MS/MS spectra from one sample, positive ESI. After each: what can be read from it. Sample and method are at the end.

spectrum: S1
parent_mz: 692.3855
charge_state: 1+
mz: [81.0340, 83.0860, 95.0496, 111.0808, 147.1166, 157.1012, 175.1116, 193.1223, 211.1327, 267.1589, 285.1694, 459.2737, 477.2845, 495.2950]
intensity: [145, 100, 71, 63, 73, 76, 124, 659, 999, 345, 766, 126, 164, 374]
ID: Likely the lipid MGDG 24:4;O4 (C33H54O14, [M+NH4]+). Confidence 0.73. RT = 5.9 min.
Annotated peaks: 81.0340 C5H5O+ | 83.0860 C6H11+ | 95.0496 C6H7O+ | 111.0808 C7H11O+ | 147.1166 C11H15+ | 157.1012 C12H13+ | 175.1116 C12H15O+ | 193.1223 C12H17O2+ | 211.1327 C12H19O3+ | 267.1589 C15H23O4+ | 285.1694 C15H25O5+ | 495.2950 C27H43O8+

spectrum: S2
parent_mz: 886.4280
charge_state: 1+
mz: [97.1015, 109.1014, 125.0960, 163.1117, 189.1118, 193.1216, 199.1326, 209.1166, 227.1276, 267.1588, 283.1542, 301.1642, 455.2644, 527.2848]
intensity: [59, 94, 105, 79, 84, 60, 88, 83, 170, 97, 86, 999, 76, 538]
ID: Tentative composition C39H68NO21+. RT = 5.9 min.
Annotated peaks: 97.1015 C7H13+ | 109.1014 C8H13+ | 125.0960 C8H13O+ | 163.1117 C11H15O+ | 189.1118 C9H17O4+ | 199.1326 C11H19O3+ | 227.1276 C12H19O4+ | 267.1588 C15H23O4+ | 283.1542 C15H23O5+ | 301.1642 C15H25O6+ | 455.2644 C24H39O8+ | 527.2848 C27H43O10+

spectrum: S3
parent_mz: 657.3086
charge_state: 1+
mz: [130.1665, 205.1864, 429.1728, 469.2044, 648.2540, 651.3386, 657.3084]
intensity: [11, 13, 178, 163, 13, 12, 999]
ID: Tentative formulas, best first: C36H49O9S+, score 0.31. RT = 5.8 min

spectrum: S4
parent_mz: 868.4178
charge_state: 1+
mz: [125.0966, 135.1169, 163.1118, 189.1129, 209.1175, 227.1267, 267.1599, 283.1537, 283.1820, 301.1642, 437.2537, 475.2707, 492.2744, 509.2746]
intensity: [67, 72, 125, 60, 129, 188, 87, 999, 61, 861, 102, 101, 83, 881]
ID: Tentative composition C39H66NO20+. RT = 6.1 min.
Annotated peaks: 125.0966 C8H13O+ | 135.1169 C10H15+ | 163.1118 C11H15O+ | 189.1129 C9H17O4+ | 209.1175 C12H17O3+ | 267.1599 C15H23O4+ | 283.1537 C15H23O5+ | 301.1642 C15H25O6+ | 437.2537 C24H37O7+ | 475.2707 C27H39O7+ | 509.2746 C27H41O9+

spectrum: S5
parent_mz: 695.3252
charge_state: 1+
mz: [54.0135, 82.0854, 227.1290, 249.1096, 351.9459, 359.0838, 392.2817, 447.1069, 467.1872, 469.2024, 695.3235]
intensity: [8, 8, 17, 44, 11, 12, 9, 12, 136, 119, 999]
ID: Composition C33H52NaO14+; not identified further. This ion alone may not settle the call. RT = 6.2 min

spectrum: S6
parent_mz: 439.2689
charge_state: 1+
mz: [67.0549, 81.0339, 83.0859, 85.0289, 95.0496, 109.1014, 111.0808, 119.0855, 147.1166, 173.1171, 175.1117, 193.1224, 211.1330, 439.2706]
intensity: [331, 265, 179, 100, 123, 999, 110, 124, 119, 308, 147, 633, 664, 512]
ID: C24H39O7+; most likely C24H38O7 as [M+H]+. No structure assigned. Confidence 0.74. RT = 5.7 min.
Annotated peaks: 67.0549 C5H7+ | 81.0339 C5H5O+ | 83.0859 C6H11+ | 85.0289 C4H5O2+ | 95.0496 C6H7O+ | 109.1014 C8H13+ | 111.0808 C7H11O+ | 119.0855 C9H11+ | 147.1166 C11H15+ | 173.1171 C9H17O3+ | 175.1117 C12H15O+ | 193.1224 C12H17O2+ | 211.1330 C12H19O3+ | 439.2706 C24H39O7+ (precursor)

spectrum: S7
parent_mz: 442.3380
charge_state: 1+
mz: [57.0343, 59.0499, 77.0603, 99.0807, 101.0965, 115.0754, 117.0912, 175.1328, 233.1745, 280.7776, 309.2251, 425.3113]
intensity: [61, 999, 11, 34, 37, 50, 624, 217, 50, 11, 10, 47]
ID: [M+NH4]+ of C21H44O8, probably PPG (7), CC(O)COC(C)COC(C)COC(C)COC(C)COC(C)COC(C)CO. Class: Organooxygen compounds. Confidence 0.86. RT = 6.2 min.
Annotated peaks: 57.0343 C3H5O+ | 59.0499 C3H7O+ | 115.0754 C6H11O2+ | 117.0912 C6H13O2+ | 175.1328 C9H19O3+ | 233.1745 C12H25O4+ | 425.3113 C21H45O8+ (loss of NH3)
Structure candidates for C21H44O8 [M+NH4]+, most likely first: PPG (7), CC(O)COC(C)COC(C)COC(C)COC(C)COC(C)COC(C)CO, p=86% | CC(O)COCC(C)OCC(C)OCC(C)OCC(C)OCC(C)OCC(C)O, p=3% | other, p=11%

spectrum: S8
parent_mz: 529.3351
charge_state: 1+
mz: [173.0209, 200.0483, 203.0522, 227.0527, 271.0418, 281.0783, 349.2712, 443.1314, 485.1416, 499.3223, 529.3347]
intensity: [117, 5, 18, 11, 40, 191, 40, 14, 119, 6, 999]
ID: Tentative composition C26H50NaO9+. This scan alone may not settle the call. RT = 5.8 min

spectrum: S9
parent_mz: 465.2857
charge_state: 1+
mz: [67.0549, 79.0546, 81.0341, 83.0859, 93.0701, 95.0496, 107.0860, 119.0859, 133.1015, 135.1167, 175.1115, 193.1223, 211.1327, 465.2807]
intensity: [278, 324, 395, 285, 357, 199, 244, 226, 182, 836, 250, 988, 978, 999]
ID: Tentative formulas, best first: C26H41O7+, score 0.51. The first would be C26H40O7 as [M+H]+. If C26H41O7+: fragments: 211.1327 C12H19O3+, 193.1223 C12H17O2+, 175.1115 C12H15O+, 135.1167 C10H15+, 133.1015 C10H13+, 119.0859 C9H11+, 107.0860 C8H11+, 95.0496 C6H7O+, 93.0701 C7H9+, 83.0859 C6H11+, 81.0341 C5H5O+, 79.0546 C6H7+, 67.0549 C5H7+. RT = 6.0 min

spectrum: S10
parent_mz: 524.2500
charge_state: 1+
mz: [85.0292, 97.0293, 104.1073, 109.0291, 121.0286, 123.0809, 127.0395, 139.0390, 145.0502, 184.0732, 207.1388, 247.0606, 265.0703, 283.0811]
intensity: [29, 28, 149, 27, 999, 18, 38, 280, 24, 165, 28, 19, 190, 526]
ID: Tentative formulas, best first: C26H38NO10+, score 0.55. If C26H38NO10+: peaks explained: 283.0811 C13H15O7+, 265.0703 C13H13O6+, 139.0390 C7H7O3+, 121.0286 C7H5O2+. RT = 5.8 min

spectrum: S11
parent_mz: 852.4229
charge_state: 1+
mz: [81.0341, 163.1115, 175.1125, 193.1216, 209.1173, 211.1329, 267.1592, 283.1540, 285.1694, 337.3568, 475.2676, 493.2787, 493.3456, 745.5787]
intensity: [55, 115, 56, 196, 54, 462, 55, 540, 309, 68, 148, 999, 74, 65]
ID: Tentative composition C39H66NO19+. Confidence 0.74. RT = 5.9 min.
Annotated peaks: 81.0341 C5H5O+ | 163.1115 C11H15O+ | 175.1125 C12H15O+ | 209.1173 C12H17O3+ | 211.1329 C12H19O3+ | 267.1592 C15H23O4+ | 283.1540 C15H23O5+ | 285.1694 C15H25O5+ | 493.2787 C27H41O8+

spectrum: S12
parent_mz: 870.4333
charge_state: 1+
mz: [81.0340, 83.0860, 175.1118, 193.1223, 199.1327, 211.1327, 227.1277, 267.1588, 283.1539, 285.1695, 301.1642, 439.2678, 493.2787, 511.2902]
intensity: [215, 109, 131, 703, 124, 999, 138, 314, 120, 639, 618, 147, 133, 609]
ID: Tentative composition C39H68NO20+. RT = 5.7 min.
Annotated peaks: 81.0340 C5H5O+ | 83.0860 C6H11+ | 175.1118 C12H15O+ | 193.1223 C12H17O2+ | 199.1327 C11H19O3+ | 211.1327 C12H19O3+ | 227.1277 C12H19O4+ | 267.1588 C15H23O4+ | 283.1539 C15H23O5+ | 285.1695 C15H25O5+ | 301.1642 C15H25O6+ | 493.2787 C27H41O8+ | 511.2902 C27H43O9+

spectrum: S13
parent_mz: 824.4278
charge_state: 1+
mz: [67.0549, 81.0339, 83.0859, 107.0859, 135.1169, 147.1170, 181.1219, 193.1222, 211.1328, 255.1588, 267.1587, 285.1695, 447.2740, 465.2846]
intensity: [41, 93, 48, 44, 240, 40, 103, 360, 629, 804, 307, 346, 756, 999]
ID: Tentative composition C38H66NO18+. Confidence 0.51. RT = 6.0 min.
Annotated peaks: 67.0549 C5H7+ | 81.0339 C5H5O+ | 83.0859 C6H11+ | 107.0859 C8H11+ | 135.1169 C10H15+ | 147.1170 C11H15+ | 181.1219 C11H17O2+ | 193.1222 C12H17O2+ | 211.1328 C12H19O3+ | 255.1588 C14H23O4+ | 267.1587 C15H23O4+ | 285.1695 C15H25O5+ | 447.2740 C26H39O6+ | 465.2846 C26H41O7+

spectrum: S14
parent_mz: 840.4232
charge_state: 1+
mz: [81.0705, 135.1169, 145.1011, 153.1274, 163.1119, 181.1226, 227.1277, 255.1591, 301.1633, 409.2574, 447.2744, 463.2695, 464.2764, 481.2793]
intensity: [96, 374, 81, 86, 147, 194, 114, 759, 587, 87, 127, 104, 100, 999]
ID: Low-mass fragments fit 163.1119 C11H15O+, 145.1011 C11H13+, 135.1169 C10H15+, 81.0705 C6H9+. RT = 6.2 min

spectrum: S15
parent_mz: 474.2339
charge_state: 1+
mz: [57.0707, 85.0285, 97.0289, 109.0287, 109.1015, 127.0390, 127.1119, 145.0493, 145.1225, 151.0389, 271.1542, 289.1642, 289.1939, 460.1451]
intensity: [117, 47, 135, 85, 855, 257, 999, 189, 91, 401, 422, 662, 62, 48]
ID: Tentative composition C22H36NO10+. Confidence 0.84. RT = 6.0 min.
Annotated peaks: 57.0707 C4H9+ | 85.0285 C4H5O2+ | 97.0289 C5H5O2+ | 109.0287 C6H5O2+ | 109.1015 C8H13+ | 127.0390 C6H7O3+ | 127.1119 C8H15O+ | 145.0493 C6H9O4+ | 145.1225 C8H17O2+ | 151.0389 C8H7O3+ | 271.1542 C14H23O5+ | 289.1642 C14H25O6+

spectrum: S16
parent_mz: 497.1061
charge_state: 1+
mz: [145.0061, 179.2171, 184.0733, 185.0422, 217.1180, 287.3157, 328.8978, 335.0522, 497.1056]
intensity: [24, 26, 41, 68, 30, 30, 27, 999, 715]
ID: Tentative composition C23H22NaO11+. Confidence 0.65. RT = 5.7 min.
Annotated peaks: 185.0422 C6H10NaO5+ | 335.0522 C17H12NaO6+ | 497.1056 C23H22NaO11+ (precursor)
Structure candidates for C23H22O11 [M+Na]+, most likely first: COc1ccc2c(OC3OC(CO)C(O)C(O)C3O)c(OC(=O)c3ccccc3)c(=O)oc2c1, p=12% | CC(=O)Oc1ccc(-c2coc3cc(OC4OC(CO)C(O)C(O)C4O)cc(O)c3c2=O)cc1, p=4% | other, p=84%

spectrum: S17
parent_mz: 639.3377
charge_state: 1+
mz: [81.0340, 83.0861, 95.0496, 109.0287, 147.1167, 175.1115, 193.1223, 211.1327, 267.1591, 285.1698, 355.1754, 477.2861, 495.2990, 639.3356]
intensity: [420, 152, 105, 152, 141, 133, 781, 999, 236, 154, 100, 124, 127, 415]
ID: Neutral losses: C6H10O5 to 477.2861. Low-mass fragments fit 147.1167 C11H15+, 109.0287 C6H5O2+, 95.0496 C6H7O+, 83.0861 C6H11+, 81.0340 C5H5O+. RT = 5.9 min

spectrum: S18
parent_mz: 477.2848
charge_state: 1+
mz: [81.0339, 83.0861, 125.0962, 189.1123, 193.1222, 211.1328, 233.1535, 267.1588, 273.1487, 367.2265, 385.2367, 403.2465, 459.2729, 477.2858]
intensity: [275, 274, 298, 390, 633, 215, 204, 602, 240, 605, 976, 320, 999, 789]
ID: Composition C27H41O7+; not identified further. Confidence 0.99. RT = 6.0 min.
Annotated peaks: 81.0339 C5H5O+ | 83.0861 C6H11+ | 125.0962 C8H13O+ | 189.1123 C9H17O4+ | 193.1222 C12H17O2+ | 211.1328 C12H19O3+ | 233.1535 C15H21O2+ | 267.1588 C15H23O4+ | 273.1487 C17H21O3+ | 367.2265 C24H31O3+ | 385.2367 C24H33O4+ (loss of C3H8O3) | 477.2858 C27H41O7+ (precursor)

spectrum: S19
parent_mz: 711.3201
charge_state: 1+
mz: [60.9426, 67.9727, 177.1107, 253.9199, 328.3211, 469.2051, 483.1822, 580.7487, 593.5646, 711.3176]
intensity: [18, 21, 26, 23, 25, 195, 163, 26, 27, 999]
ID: Composition C33H52NaO15+; not identified further. This ion alone may not settle the call. RT = 6.0 min

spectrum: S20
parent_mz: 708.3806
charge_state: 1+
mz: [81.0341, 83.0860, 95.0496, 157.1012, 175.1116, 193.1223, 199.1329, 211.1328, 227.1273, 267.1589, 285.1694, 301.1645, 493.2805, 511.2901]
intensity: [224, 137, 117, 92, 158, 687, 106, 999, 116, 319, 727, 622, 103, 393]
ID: C33H58NO15+; most likely C33H54O15 as [M+NH4]+. No structure assigned. Confidence 0.86. RT = 6.2 min.
Annotated peaks: 81.0341 C5H5O+ | 83.0860 C6H11+ | 95.0496 C6H7O+ | 157.1012 C12H13+ | 175.1116 C12H15O+ | 193.1223 C12H17O2+ | 199.1329 C11H19O3+ | 211.1328 C12H19O3+ | 227.1273 C12H19O4+ | 267.1589 C15H23O4+ | 285.1694 C15H25O5+ | 301.1645 C15H25O6+ | 511.2901 C27H43O9+

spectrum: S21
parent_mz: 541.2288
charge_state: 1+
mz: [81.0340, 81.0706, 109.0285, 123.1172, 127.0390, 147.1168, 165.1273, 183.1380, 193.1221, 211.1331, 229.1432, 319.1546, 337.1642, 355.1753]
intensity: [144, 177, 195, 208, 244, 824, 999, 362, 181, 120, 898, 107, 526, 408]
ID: Tentative composition C26H37O12+. Confidence 0.81. RT = 5.8 min.
Annotated peaks: 81.0340 C5H5O+ | 81.0706 C6H9+ | 109.0285 C6H5O2+ | 123.1172 C9H15+ | 127.0390 C6H7O3+ | 147.1168 C11H15+ | 165.1273 C11H17O+ | 183.1380 C11H19O2+ | 193.1221 C12H17O2+ | 211.1331 C12H19O3+ | 229.1432 C12H21O4+ | 319.1546 C18H23O5+ | 337.1642 C18H25O6+ | 355.1753 C18H27O7+

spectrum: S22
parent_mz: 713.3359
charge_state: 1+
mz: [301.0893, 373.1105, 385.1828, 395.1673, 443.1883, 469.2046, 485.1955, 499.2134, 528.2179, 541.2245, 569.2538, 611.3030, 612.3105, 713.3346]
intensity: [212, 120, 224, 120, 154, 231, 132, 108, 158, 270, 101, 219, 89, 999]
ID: C33H54NaO15+; most likely C33H54O15 as [M+Na]+. No structure assigned. This ion alone may not settle the call. Confidence 0.82. RT = 6.2 min.
Annotated peaks: 301.0893 C11H18NaO8+ | 373.1105 C14H22NaO10+ | 385.1828 C17H30NaO8+ | 395.1673 C18H28NaO8+ | 443.1883 C19H32NaO10+ | 469.2046 C21H34NaO10+ | 528.2179 C23H37NaO12+• | 541.2245 C24H38NaO12+ | 611.3030 C29H48NaO12+ | 612.3105 C29H49NaO12+• | 713.3346 C33H54NaO15+ (precursor)

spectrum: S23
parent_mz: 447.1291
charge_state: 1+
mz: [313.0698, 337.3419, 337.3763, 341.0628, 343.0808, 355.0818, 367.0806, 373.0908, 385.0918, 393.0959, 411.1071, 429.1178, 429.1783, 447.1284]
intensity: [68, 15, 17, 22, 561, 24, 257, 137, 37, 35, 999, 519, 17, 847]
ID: Tentatively COc1cc(-c2cc(=O)c3c(O)c(C4OC(C)C(O)C(O)C4O)c(O)cc3o2)ccc1O or a related isomer (C22H22O10, [M+H]+). Class: Flavonoids. Confidence 0.52. RT = 5.7 min.
Annotated peaks: 343.0808 C18H15O7+ | 367.0806 C20H15O7+ (loss of C2H8O3) | 411.1071 C22H19O8+ (loss of 2 H2O) | 429.1178 C22H21O9+ (loss of H2O) | 447.1284 C22H23O10+ (precursor)

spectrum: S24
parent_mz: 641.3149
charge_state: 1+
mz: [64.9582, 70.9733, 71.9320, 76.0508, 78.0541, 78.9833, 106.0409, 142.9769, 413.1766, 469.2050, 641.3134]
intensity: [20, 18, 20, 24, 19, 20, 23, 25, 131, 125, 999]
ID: Tentative composition C30H50NaO13+. This scan alone may not settle the call. RT = 6.1 min

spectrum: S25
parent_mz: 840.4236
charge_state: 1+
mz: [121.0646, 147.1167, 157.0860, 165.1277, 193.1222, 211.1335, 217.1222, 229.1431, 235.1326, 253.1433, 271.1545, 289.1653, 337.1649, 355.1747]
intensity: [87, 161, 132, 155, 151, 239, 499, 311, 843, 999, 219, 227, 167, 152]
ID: Low-mass fragments fit 165.1277 C11H17O+, 157.0860 C8H13O3+, 147.1167 C11H15+. RT = 5.6 min

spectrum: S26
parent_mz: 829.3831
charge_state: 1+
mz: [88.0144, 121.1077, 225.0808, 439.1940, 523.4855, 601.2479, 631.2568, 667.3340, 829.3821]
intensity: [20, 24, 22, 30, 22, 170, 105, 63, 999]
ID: C38H62NaO18+; most likely C38H62O18 as [M+Na]+. No structure assigned. Confidence 0.76. RT = 6.0 min.
Annotated peaks: 439.1940 C20H32NaO9+ | 631.2568 C27H44NaO15+ | 829.3821 C38H62NaO18+ (precursor)

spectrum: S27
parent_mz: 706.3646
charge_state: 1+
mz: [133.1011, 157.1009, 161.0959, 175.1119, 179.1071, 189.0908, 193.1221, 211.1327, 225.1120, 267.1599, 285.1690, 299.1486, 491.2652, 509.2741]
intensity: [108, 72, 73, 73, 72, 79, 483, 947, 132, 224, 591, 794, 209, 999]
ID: A weak lead: MGDG 24:5;O5, C33H52O15, [M+NH4]+. Confidence 0.65. RT = 6.0 min.
Annotated peaks: 133.1011 C10H13+ | 157.1009 C12H13+ | 161.0959 C11H13O+ | 175.1119 C12H15O+ | 179.1071 C11H15O2+ | 189.0908 C12H13O2+ | 193.1221 C12H17O2+ | 211.1327 C12H19O3+ | 225.1120 C12H17O4+ | 267.1599 C15H23O4+ | 299.1486 C15H23O6+ | 509.2741 C27H41O9+

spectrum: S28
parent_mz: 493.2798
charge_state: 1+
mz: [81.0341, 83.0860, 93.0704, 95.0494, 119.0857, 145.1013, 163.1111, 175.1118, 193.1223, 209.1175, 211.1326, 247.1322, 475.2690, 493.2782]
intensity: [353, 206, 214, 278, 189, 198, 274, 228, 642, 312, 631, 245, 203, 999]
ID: Tentative composition C27H41O8+. Confidence 0.81. RT = 5.7 min.
Annotated peaks: 81.0341 C5H5O+ | 83.0860 C6H11+ | 93.0704 C7H9+ | 95.0494 C6H7O+ | 119.0857 C9H11+ | 145.1013 C11H13+ | 163.1111 C11H15O+ | 175.1118 C12H15O+ | 193.1223 C12H17O2+ | 209.1175 C12H17O3+ | 211.1326 C12H19O3+ | 475.2690 C27H39O7+ (loss of H2O) | 493.2782 C27H41O8+ (precursor)

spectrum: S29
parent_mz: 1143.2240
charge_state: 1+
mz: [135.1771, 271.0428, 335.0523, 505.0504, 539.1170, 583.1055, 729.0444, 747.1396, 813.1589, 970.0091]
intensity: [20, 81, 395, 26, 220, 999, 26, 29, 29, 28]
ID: Composition C52H48NaO28+; not identified further. This ion alone may not settle the call. Much of the strong signal is not assigned to this ion. RT = 6.0 min

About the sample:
Organism: Ochna multiflora
Acquired on: Orbitrap Fusion
Setting: botanical garden, adult live plants
Material: leaf
Title: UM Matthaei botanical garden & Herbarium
